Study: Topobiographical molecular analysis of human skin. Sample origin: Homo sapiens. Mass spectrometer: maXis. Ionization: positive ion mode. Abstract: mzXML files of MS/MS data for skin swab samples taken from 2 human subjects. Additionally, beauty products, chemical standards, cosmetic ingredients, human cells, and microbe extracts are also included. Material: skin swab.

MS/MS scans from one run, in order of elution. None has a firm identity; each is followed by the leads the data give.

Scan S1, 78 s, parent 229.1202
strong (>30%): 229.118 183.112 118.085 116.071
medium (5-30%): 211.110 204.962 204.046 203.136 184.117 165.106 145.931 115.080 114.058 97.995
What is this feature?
Tentatively Pyroglutamylvaline, CC(C)C(NC(=O)C1CCC(=O)N1)C(=O)O or a related isomer (C10H16N2O4, [M+H]+). Class: Carboxylic acids and derivatives.
Candidates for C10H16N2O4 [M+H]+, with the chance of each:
  Pyroglutamylvaline, CC(C)C(NC(=O)C1CCC(=O)N1)C(=O)O, p=45%
  something else, p=55%
Peaks:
  229.118 C10H17N2O4+ precursor
  183.112 C9H15N2O2+ (loss of CH2O2)
  118.085 C5H12NO2+
  116.071 C5H10NO2+

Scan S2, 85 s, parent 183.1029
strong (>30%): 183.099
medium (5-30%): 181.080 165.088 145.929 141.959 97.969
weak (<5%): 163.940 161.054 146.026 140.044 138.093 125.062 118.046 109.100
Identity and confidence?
Tentative composition C10H15O3+. This scan alone may not settle the call.

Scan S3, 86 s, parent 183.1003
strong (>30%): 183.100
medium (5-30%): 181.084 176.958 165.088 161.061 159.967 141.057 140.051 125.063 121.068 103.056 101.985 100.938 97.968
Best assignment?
Tentative composition C10H15O3+. This scan alone may not settle the call.

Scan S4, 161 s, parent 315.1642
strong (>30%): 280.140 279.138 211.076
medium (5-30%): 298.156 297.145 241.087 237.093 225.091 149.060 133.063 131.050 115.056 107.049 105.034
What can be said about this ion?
Reads as metal adduct ion.

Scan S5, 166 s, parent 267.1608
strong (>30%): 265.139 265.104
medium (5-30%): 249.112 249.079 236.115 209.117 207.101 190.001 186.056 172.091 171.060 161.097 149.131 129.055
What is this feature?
Tentative composition C15H23O4+. This scan alone may not settle the call.

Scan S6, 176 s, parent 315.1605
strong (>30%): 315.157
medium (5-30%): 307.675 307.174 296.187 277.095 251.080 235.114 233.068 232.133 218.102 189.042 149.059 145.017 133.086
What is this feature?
Tentative composition C19H23O4+. This scan alone may not settle the call.

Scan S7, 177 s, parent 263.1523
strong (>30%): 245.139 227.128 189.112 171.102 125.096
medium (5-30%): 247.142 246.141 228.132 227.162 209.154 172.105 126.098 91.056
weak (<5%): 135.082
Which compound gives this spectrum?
Ion C12H23O6+, likely [M+H]+ of C12H22O6; structure open.
Peaks:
  245.139 C12H21O5+ (loss of H2O)
  227.128 C12H19O4+ (loss of 2 H2O)
  189.112 C9H17O4+ (loss of C3H6O2)
  171.102 C9H15O3+ (loss of C3H8O3)
  125.096 C8H13O+

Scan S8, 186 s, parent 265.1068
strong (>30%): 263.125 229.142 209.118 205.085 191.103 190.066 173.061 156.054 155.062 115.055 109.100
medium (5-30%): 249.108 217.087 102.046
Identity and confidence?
Tentative composition C14H17O5+. This scan alone may not settle the call.

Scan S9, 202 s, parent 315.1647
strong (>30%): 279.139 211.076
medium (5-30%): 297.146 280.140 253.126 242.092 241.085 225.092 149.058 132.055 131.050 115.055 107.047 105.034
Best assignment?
Reads as metal adduct ion.

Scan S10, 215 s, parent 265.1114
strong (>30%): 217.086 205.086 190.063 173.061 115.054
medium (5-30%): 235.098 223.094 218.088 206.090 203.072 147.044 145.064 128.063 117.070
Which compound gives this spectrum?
Reads as metal adduct ion.

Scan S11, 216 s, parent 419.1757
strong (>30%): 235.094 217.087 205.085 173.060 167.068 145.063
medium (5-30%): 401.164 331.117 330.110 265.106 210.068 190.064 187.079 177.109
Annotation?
Reads as metal adduct ion.

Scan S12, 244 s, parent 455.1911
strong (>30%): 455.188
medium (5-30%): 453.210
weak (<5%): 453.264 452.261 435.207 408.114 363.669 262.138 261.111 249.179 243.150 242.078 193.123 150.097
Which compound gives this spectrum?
Tentative composition C20H32NaO10+. Another ion of the same compound would help confirm this.

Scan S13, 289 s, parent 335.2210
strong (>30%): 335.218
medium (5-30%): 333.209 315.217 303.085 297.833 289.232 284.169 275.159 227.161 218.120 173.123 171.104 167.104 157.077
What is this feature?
Tentative composition C20H31O4+. This scan alone may not settle the call.

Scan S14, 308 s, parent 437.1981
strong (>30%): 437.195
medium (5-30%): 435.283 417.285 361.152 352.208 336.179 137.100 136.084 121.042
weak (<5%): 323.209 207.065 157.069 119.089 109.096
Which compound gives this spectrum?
Tentative composition C22H27FN4NaO3+. Another ion of the same compound would help confirm this.

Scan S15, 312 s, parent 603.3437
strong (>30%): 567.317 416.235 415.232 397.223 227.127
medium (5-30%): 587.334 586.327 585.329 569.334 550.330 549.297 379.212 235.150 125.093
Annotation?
Tentative composition C30H51O12+.
Peaks:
  585.329 C30H49O11+ (loss of H2O)
  567.317 C30H47O10+ (loss of 2 H2O)
  549.297 C30H45O9+ (loss of 3 H2O)
  415.232 C21H35O8+
  397.223 C21H33O7+
  379.212 C21H31O6+
  235.150 C11H23O5+
  227.127 C12H19O4+

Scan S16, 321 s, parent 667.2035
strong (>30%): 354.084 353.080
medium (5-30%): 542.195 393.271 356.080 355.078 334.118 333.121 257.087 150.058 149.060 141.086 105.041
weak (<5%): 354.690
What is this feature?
Tentative composition C32H36NaO14+. This scan alone may not settle the call.
Peaks:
  333.121 C23H18NaO+
  257.087 C8H17O9+
  149.060 C9H9O2+

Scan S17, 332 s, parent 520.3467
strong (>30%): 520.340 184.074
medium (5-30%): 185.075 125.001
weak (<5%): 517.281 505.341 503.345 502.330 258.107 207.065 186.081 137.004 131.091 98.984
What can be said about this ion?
Probably LPC 18:2, C26H50NO7P, as [M+H]+.
Peaks:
  520.340 C26H51NO7P+ precursor
  125.001 C2H6O4P+

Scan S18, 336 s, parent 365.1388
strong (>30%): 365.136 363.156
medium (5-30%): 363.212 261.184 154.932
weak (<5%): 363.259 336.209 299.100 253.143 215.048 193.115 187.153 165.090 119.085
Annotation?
Tentative composition C20H22NaO5+. Another ion of the same compound would help confirm this. Much of the strong signal is not assigned to this ion.

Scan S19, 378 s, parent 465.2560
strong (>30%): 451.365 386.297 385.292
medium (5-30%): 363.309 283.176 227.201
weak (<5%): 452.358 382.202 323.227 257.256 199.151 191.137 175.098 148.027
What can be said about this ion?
Tentatively CCCCCCCCCCCCOCCOCCOCCOCCOP(=O)(O)O or a related isomer (C20H43O8P, [M+Na]+). Another ion of the same compound would help confirm this.
Peaks:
  385.292 C20H42NaO5+ (loss of HPO3)
  363.309 C20H43O5+
  227.201 C14H27O2+

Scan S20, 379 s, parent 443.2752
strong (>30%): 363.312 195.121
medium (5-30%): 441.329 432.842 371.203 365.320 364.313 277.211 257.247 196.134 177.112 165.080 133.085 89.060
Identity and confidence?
Tentatively CCCCCCCCCCCCOCCOCCOCCOCCOP(=O)(O)O or a related isomer (C20H43O8P, [M+H]+).
Candidates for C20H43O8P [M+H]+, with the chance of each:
  CCCCCCCCCCCCOCCOCCOCCOCCOP(=O)(O)O, p=62%
  something else, p=38%
Peaks:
  363.312 C20H43O5+ (loss of HPO3)
  257.247 C16H33O2+
  195.121 C8H19O5+
  177.112 C8H17O4+
  133.085 C6H13O3+
  89.060 C4H9O2+

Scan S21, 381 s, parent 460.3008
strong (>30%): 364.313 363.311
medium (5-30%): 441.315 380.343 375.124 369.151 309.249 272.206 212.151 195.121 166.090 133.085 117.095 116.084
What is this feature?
Tentative composition C20H47NO8P+. Another ion of the same compound would help confirm this.
Peaks:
  363.311 C20H43O5+ (loss of H4NO3P)
  195.121 C8H19O5+
  133.085 C6H13O3+

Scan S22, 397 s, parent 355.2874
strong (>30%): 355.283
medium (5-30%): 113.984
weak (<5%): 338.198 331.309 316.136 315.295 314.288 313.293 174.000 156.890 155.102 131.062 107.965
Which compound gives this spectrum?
Tentative composition C21H39O4+. This scan alone may not settle the call.

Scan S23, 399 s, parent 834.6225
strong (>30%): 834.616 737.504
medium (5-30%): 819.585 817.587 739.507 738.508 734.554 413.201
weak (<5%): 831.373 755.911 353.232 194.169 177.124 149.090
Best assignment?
Tentative composition C41H88NO15+. This scan alone may not settle the call.

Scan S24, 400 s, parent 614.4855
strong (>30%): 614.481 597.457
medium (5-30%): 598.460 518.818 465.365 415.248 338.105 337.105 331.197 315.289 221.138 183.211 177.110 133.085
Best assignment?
Tentative composition C31H68NO10+.
Peaks:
  614.481 C31H68NO10+ precursor
  597.457 C31H65O10+ (loss of NH3)
  415.248 C18H39O10+
  315.289 C19H39O3+
  221.138 C10H21O5+
  183.211 C13H27+
  177.110 C8H17O4+
  133.085 C6H13O3+

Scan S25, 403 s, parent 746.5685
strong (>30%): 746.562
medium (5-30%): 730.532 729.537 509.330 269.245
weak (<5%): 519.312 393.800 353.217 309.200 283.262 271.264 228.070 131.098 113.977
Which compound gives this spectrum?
Tentative composition C37H80NO13+. This scan alone may not settle the call.

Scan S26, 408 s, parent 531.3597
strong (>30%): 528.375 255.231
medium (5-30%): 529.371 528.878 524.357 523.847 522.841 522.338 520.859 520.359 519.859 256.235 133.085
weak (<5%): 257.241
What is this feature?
Tentative composition C30H52NaO6+. Another ion of the same compound would help confirm this.

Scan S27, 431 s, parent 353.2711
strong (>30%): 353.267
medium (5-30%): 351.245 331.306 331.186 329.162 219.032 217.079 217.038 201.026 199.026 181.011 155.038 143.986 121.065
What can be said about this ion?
Tentative composition C21H37O4+. This scan alone may not settle the call.

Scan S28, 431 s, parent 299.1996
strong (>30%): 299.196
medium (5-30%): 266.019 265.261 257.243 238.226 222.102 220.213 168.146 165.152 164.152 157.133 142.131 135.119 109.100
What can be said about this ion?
Tentative composition C18H28NaO2+. Another ion of the same compound would help confirm this.

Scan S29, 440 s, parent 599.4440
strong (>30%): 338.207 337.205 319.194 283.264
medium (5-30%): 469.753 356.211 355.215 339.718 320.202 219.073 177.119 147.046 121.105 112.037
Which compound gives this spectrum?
Tentative composition C32H64NaO8+. Another ion of the same compound would help confirm this. Much of the strong signal is not assigned to this ion.
